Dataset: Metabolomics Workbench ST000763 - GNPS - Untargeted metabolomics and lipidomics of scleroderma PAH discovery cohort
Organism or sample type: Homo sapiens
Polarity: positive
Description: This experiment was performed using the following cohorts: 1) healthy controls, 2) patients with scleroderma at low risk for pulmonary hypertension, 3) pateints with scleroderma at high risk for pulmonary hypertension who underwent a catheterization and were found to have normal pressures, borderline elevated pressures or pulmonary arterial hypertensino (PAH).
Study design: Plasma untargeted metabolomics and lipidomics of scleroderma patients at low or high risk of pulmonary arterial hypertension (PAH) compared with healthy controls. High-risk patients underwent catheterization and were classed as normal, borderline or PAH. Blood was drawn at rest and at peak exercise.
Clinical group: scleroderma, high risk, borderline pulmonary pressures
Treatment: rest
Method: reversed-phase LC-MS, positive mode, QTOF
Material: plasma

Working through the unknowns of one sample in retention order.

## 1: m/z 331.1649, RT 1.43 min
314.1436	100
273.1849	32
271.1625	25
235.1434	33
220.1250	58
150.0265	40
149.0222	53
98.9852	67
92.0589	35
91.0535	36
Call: Best ion formula, uncertain: C18H23N2O4+.

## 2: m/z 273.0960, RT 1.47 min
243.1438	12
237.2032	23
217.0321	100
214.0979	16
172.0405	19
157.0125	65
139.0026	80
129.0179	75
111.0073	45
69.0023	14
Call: Best ion formula, uncertain: C12H17O7+.
Annotated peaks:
m/z 157.0125 C6H5O5+
m/z 129.0179 C5H5O4+
m/z 111.0073 C5H3O3+

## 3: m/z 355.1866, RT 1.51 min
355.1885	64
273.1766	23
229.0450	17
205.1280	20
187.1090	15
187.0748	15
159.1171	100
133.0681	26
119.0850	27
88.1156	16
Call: Low-mass fragments fit 159.1171 C12H15+, 119.0850 C9H11+. Formula: undetermined. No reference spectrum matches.

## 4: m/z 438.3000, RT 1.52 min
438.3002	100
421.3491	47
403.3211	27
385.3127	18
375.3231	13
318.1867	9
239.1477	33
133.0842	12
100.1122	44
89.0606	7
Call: Low-mass fragments fit 100.1122 C6H14N+, 89.0606 C4H9O2+. Commonly read as 89.0606 (polyethylene glycol unit), though other structures fit. Formula: undetermined. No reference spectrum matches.

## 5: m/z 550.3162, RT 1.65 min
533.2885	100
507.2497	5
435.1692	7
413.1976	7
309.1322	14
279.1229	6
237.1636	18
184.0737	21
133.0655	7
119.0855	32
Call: Mass differences fit NH3 to 533.2885. Formula candidates: C33H44NO6+ 0.60. Assuming C33H44NO6+: peaks explained: 533.2885 C33H41O6+, 413.1976 C24H29O6+, 309.1322 C16H21O6+, 279.1229 C15H19O5+, 237.1636 C18H21+, 133.0655 C9H9O+, 119.0855 C9H11+. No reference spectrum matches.

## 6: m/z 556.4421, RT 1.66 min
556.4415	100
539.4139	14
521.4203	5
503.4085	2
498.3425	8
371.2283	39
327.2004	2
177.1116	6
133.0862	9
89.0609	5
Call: Tentatively Octaethylene glycol monododecyl ether, CCCCCCCCCCCCOCCOCCOCCOCCOCCOCCOCCOCCO or a related isomer (C28H58O9, [M+NH4]+).
Structure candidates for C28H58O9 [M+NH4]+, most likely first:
Octaethylene glycol monododecyl ether, CCCCCCCCCCCCOCCOCCOCCOCCOCCOCCOCCOCCO (41%)
something else (59%)
Annotated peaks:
m/z 556.4415 precursor
m/z 539.4139 C28H59O9+ loss of NH3
m/z 371.2283 C16H35O9+
m/z 327.2004 C14H31O8+
m/z 177.1116 C8H17O4+
m/z 133.0862 C6H13O3+

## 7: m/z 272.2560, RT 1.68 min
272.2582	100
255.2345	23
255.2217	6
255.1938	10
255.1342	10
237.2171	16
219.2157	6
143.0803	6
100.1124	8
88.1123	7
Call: Best ion formula, uncertain: C16H34NO2+. A better scan would help confirm this.

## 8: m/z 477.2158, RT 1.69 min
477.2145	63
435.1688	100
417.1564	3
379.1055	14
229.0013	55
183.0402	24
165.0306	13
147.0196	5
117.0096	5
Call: Best ion formula, uncertain: C22H39O7P2+.
Annotated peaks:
m/z 477.2145 precursor
m/z 435.1688 C19H33O7P2+ loss of C3H6
m/z 379.1055 C15H25O7P2+ loss of C7H14
m/z 229.0013 C5H11O6P2+
m/z 165.0306 C5H10O4P+
m/z 147.0196 C5H8O3P+
